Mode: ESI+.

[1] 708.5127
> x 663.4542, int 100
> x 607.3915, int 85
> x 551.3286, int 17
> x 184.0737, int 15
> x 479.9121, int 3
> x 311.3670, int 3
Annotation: Mass differences fit C2H7N to 663.4542. Candidate ion formulas, none certain: C37H71N3NaO8+ (score 0.08, explains 72%). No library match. RT = 1653 s

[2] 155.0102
> x 98.9847, int 100, label H4O4P+ (loss of C3H4O)
> x 155.0103, int 32, label C3H8O5P+ (precursor)
> x 109.1018, int 12
> x 67.0551, int 12
> x 57.0344, int 11, label C3H5O+ (loss of H3PO4)
> x 137.1077, int 10
> x 128.9512, int 10
> x 146.9617, int 4
> x 137.0598, int 4
> x 95.0863, int 4
> x 81.0710, int 3
> x 111.0922, int 3
> x 97.0656, int 3
> x 114.0917, int 3
> x 96.9222, int 3
Annotation: Best ion formula, uncertain: C3H8O5P+. The call may need more than this one scan. Confidence 0.83. RT = 1694 s.
Possible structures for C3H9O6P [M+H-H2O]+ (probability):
Glycerol 3-phosphate, O=P(O)(O)OCC(O)CO (0.28)
none of these (0.72)

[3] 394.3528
> x 195.1229, int 100, label C8H19O5+
> x 155.0107, int 14
> x 89.0605, int 12
> x 133.0865, int 10
> x 80.9487, int 5
> x 156.0143, int 4
Annotation: Likely formula C21H44O5 ([M+NH4]+, ion C21H48NO5+). Confidence 0.90. RT = 1673 s.
Possible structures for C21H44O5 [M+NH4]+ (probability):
2-[2-[2-(2-tridecoxyethoxy)ethoxy]ethoxy]ethanol, CCCCCCCCCCCCCOCCOCCOCCOCCO (0.13)
2-[2-[2-[2-(11-methyldodecoxy)ethoxy]ethoxy]ethoxy]ethanol, CC(C)CCCCCCCCCCOCCOCCOCCOCCO (0.03)
none of these (0.84)

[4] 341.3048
> x 341.3053, int 100, label C21H41O3+ (precursor)
> x 299.2585, int 57, label C18H35O3+ (loss of C3H6)
> x 72.0356, int 16
> x 97.1017, int 7, label C7H13+
> x 281.2483, int 7, label C18H33O2+ (loss of C3H8O)
> x 263.2366, int 6, label C18H31O+ (loss of C3H10O2)
> x 245.2269, int 6, label C18H29+ (loss of C3H12O3)
> x 299.0635, int 5
> x 109.1018, int 5, label C8H13+
> x 69.0710, int 4
> x 57.0708, int 4, label C4H9+
> x 111.1174, int 4, label C8H15+
> x 251.0057, int 3
> x 83.0860, int 3, label C6H11+
> x 123.1175, int 3, label C9H15+
> x 95.0858, int 3, label C7H11+
> x 81.0702, int 3, label C6H9+
Annotation: Likely formula C21H40O3 ([M+H]+, ion C21H41O3+). Confidence 0.85. RT = 1673 s

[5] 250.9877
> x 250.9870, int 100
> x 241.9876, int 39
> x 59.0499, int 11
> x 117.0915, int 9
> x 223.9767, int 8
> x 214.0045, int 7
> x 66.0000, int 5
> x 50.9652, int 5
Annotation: Likely inorganic or metal-containing ion. Confidence 0.80. RT = 1720 s

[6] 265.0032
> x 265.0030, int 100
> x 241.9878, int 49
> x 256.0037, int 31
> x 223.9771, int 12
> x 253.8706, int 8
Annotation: Reads as iron adduct ion (FeC10H11NO4+). Confidence 0.57. RT = 1671 s

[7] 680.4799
> x 184.0731, int 100
> x 663.4480, int 35
> x 607.3907, int 30, label C38H56O4P+ (loss of C4H11N)
> x 551.3306, int 12, label C34H48O4P+
> x 425.4727, int 8
> x 552.5362, int 8
> x 357.0265, int 7
> x 146.1778, int 7
> x 128.8885, int 6
> x 117.8842, int 6
> x 90.8740, int 5
Annotation: Best ion formula, uncertain: C42H67NO4P+. Another ion of the same compound would help confirm this. Confidence 0.87. RT = 1714 s

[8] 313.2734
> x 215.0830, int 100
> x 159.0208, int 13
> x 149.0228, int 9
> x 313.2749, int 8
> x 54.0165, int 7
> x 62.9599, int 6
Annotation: Best ion formula, uncertain: C19H37O3+. Possibly formed in the source. Much of the strong signal is not assigned to this ion. RT = 1703 s

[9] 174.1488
> x 114.0917, int 100, label C6H12NO+ (loss of C3H8O)
> x 71.0685, int 43
> x 174.1491, int 34, label C9H20NO2+ (precursor)
> x 139.0759, int 24
> x 72.0816, int 23, label C4H10N+
> x 98.0966, int 12, label C6H12N+ (loss of C3H8O2)
> x 132.1024, int 8, label C6H14NO2+ (loss of C3H6)
> x 116.1073, int 7, label C6H14NO+ (loss of C3H6O)
> x 157.0861, int 7
> x 130.9798, int 6
> x 156.1383, int 6, label C9H18NO+ (loss of H2O)
> x 71.0652, int 6
> x 86.0975, int 5
> x 72.0452, int 4
> x 97.0653, int 4
> x 101.8792, int 3
> x 55.9922, int 3
> x 96.9387, int 3
> x 73.0974, int 3
> x 90.0917, int 3
> x 68.9540, int 3
Annotation: Best ion formula, uncertain: C9H20NO2+. The call may need more than this one scan. Confidence 0.84. RT = 1660 s.
Possible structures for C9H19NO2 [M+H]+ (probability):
CC(=O)CC(C)NC(C)(C)CO (in silico) (0.10)
none of these (0.90)

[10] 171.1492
> x 171.1498, int 100, label C9H19N2O+ (precursor)
> x 100.1126, int 92, label C6H14N+ (loss of C3H5NO)
> x 70.9471, int 54
> x 89.0715, int 42, label C3H9N2O+ (loss of C6H10)
> x 70.9429, int 33
> x 153.0913, int 24
> x 72.0451, int 11, label C3H6NO+ (loss of C6H13N)
> x 125.0969, int 9, label C8H13O+ (loss of CH6N2)
> x 71.0498, int 9, label C4H7O+
> x 111.0810, int 8, label C7H11O+ (loss of C2H8N2)
> x 107.0863, int 8, label C8H11+ (loss of CH8N2O)
> x 85.0655, int 8, label C5H9O+ (loss of C4H10N2)
> x 93.0707, int 8, label C7H9+ (loss of C2H10N2O)
> x 95.0496, int 7
> x 153.1277, int 7
> x 83.0861, int 7, label C6H11+ (loss of C3H8N2O)
> x 135.1179, int 7
> x 69.0708, int 6, label C5H9+
> x 100.8947, int 6
Annotation: Likely formula C9H18N2O ([M+H]+, ion C9H19N2O+). Confidence 0.74. RT = 1728 s.
Possible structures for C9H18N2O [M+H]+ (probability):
2-amino-N-cyclohexylpropanamide, CC(N)C(=O)NC1CCCCC1 (0.13)
1-Cyclohexyl-3-ethylurea, CCNC(=O)NC1CCCCC1 (0.03)
none of these (0.84)

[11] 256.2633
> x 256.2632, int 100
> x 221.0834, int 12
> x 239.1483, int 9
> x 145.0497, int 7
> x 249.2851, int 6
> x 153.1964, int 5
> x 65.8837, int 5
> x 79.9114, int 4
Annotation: Best ion formula, uncertain: C16H34NO+. RT = 1714 s

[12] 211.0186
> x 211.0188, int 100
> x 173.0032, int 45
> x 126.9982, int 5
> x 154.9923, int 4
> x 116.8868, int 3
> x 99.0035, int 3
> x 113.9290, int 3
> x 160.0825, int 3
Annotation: Candidate ion formulas, none certain: C6H12O4PS+ (score 0.35, explains 71%). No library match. RT = 1723 s

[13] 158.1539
> x 158.1541, int 100, label C9H20NO+ (precursor)
> x 102.0918, int 19, label C5H12NO+ (loss of C4H8)
> x 70.9911, int 12
> x 140.1071, int 5
> x 57.0707, int 4, label C4H9+
> x 95.0860, int 4, label C7H11+ (loss of C2H9NO)
> x 116.0705, int 4
> x 58.0658, int 2, label C3H8N+
> x 70.9876, int 2
> x 114.0919, int 2, label C6H12NO+ (loss of C3H8)
> x 72.0815, int 2, label C4H10N+ (loss of C5H10O)
> x 100.0763, int 2, label C5H10NO+ (loss of C4H10)
> x 87.0560, int 1
> x 98.0609, int 1
> x 116.1068, int 1, label C6H14NO+ (loss of C3H6)
> x 100.1125, int 1, label C6H14N+ (loss of C3H6O)
> x 99.0446, int 1
> x 72.0340, int 1
Annotation: Likely formula C9H19NO ([M+H]+, ion C9H20NO+). Confidence 0.84. RT = 1655 s

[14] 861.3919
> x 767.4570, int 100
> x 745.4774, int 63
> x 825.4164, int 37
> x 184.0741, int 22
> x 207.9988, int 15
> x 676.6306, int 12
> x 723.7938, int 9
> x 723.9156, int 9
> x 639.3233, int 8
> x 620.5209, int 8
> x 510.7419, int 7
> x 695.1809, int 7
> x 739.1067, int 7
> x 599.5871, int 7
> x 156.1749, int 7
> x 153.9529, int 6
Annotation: Mass differences fit HCl to 825.4164. Low-mass fragments fit 156.1749 C10H22N+. No formula scored well. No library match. RT = 1667 s

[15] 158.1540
> x 158.1541, int 100, label C9H20NO+ (precursor)
> x 102.0919, int 18, label C5H12NO+ (loss of C4H8)
> x 71.0479, int 11
> x 57.0707, int 4, label C4H9+
> x 71.0445, int 2
> x 95.0861, int 2, label C7H11+ (loss of C2H9NO)
> x 99.0445, int 1
> x 116.0714, int 1
Annotation: Likely formula C9H19NO ([M+H]+, ion C9H20NO+). A better scan would help confirm this. Confidence 0.78. RT = 1711 s

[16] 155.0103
> x 98.9847, int 100, label H4O4P+ (loss of C3H4O)
> x 155.0103, int 30, label C3H8O5P+ (precursor)
> x 137.1076, int 19
> x 109.1016, int 17
> x 67.0550, int 13
> x 57.0345, int 7, label C3H5O+ (loss of H3PO4)
> x 137.0971, int 6
> x 95.0859, int 6
> x 97.0652, int 5
> x 127.0762, int 5
> x 99.0442, int 5
> x 110.0969, int 5
> x 109.0652, int 4
> x 113.0602, int 4
> x 146.9614, int 4
> x 111.0813, int 4
> x 81.0707, int 4
> x 95.0497, int 4
> x 55.9353, int 4
> x 128.9513, int 4
> x 137.0597, int 4
> x 114.0919, int 4
Annotation: Best ion formula, uncertain: C3H8O5P+. The call may need more than this one scan. Confidence 0.83. RT = 1648 s.
Possible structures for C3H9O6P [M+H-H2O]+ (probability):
Glycerol 3-phosphate, O=P(O)(O)OCC(O)CO (0.28)
none of these (0.72)

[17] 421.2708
> x 155.0105, int 100, label C3H8O5P+
> x 95.0863, int 11, label C7H11+
> x 267.2686, int 11, label C18H35O+
> x 107.0497, int 10, label C7H7O+
> x 85.1020, int 8, label C6H13+
> x 71.0863, int 8, label C5H11+
> x 109.1017, int 8, label C8H13+
> x 97.1019, int 7, label C7H13+
> x 108.0532, int 4
> x 239.1494, int 4
> x 133.0865, int 4
> x 57.0707, int 4
> x 83.0863, int 3
> x 111.1173, int 3
> x 123.1173, int 3
> x 81.0706, int 3
Annotation: Best ion formula, uncertain: C21H42O6P+. Confidence 0.74. RT = 1646 s.
Possible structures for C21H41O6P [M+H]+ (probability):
CPA(18:0/0:0), CCCCCCCCCCCCCCCCCC(=O)OCC1COP(=O)(O)O1 (0.23)
none of these (0.77)

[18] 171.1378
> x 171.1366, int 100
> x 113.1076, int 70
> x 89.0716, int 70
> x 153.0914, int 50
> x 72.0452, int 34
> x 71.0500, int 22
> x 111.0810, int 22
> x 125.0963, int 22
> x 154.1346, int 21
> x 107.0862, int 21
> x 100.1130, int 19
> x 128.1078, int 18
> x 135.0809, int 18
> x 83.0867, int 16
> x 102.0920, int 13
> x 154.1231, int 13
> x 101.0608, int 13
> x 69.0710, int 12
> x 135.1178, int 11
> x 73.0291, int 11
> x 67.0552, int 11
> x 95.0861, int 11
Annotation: Likely formula C10H18O2 ([M+H]+, ion C10H19O2+). RT = 1670 s

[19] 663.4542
> x 551.3284, int 100, label C34H48O4P+
> x 607.3908, int 92, label C38H56O4P+ (loss of C4H8)
> x 663.4529, int 38, label C42H64O4P+ (precursor)
> x 495.2681, int 27, label C30H40O4P+
> x 184.0731, int 22
> x 482.5283, int 3
Annotation: [M+H]+ of C42H63O4P, probably Tris(2,4-di-tert-butylphenyl)phosphate, CC(C)(C)c1ccc(OP(=O)(Oc2ccc(C(C)(C)C)cc2C(C)(C)C)Oc2ccc(C(C)(C)C)cc2C(C)(C)C)c(C(C)(C)C)c1. Confidence 0.76. RT = 1710 s.
Possible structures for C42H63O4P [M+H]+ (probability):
Tris(2,4-di-tert-butylphenyl)phosphate, CC(C)(C)c1ccc(OP(=O)(Oc2ccc(C(C)(C)C)cc2C(C)(C)C)Oc2ccc(C(C)(C)C)cc2C(C)(C)C)c(C(C)(C)C)c1 (0.76)
none of these (0.24)

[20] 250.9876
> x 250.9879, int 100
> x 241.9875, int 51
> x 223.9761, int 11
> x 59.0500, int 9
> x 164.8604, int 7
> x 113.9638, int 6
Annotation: Likely inorganic or metal-containing ion. Confidence 0.80. RT = 1664 s

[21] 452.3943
> x 239.1488, int 100, label C10H23O6+
> x 133.0862, int 28
> x 89.0603, int 17
> x 177.1127, int 4
Annotation: Tentatively CCCCCCCCCCCCCCOCCOCCOCCOCCOCCO or a related isomer (C24H50O6, [M+NH4]+). Confidence 0.52. RT = 1647 s.
Possible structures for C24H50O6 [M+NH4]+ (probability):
CCCCCCCCCCCCCCOCCOCCOCCOCCOCCO (0.42)
none of these (0.58)

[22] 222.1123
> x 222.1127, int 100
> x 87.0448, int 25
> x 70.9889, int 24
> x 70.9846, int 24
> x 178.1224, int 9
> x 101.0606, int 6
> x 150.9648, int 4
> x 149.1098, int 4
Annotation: Likely formula C12H15NO3 ([M+H]+, ion C12H16NO3+). RT = 1713 s

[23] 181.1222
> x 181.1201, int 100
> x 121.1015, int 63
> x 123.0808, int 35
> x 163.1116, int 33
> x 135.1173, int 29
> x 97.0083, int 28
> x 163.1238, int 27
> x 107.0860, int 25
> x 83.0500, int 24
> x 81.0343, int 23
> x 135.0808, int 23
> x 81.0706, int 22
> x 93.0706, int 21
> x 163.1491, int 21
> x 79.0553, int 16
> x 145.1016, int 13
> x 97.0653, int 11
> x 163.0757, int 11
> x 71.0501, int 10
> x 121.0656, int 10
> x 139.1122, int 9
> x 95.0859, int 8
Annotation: Mass differences fit H2O to 163.1116, CH2O2 to 135.1173, C2H6O to 135.0808, C2H4O2 to 121.1015. Candidate ion formulas, none certain: C11H17O2+ (score 0.89, explains 58%). Assuming C11H17O2+: main product ions: 163.1116 C11H15O+, 145.1016 C11H13+, 139.1122 C9H15O+, 135.1173 C10H15+, 135.0808 C9H11O+, 123.0808 C8H11O+, 121.1015 C9H13+, 121.0656 C8H9O+, 107.0860 C8H11+, 97.0653 C6H9O+, 95.0859 C7H11+, 93.0706 C7H9+, 83.0500 C5H7O+, 81.0706 C6H9+, 81.0343 C5H5O+, 71.0501 C4H7O+. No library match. RT = 1666 s

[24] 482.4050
> x 283.1751, int 100, label C12H27O7+
> x 133.0860, int 26
> x 89.0604, int 20
> x 177.1122, int 14
> x 71.0462, int 14
Annotation: Likely formula C25H52O7 ([M+NH4]+, ion C25H56NO7+). Confidence 0.85. RT = 1655 s.
Possible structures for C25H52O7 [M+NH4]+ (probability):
CCCCCCCCCCCCCOCCOCCOCCOCCOCCOCCO (0.15)
CCCCCCCCCCCC(C)OCCOCCOCCOCCOCCOCCO (in silico) (0.08)
none of these (0.77)

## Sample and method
Species: Mus musculus
MS platform: Q Exactive
Extract: chloroform lipid extract, 3x diluted
Genotype: wild type
Material: whole brain
Dataset: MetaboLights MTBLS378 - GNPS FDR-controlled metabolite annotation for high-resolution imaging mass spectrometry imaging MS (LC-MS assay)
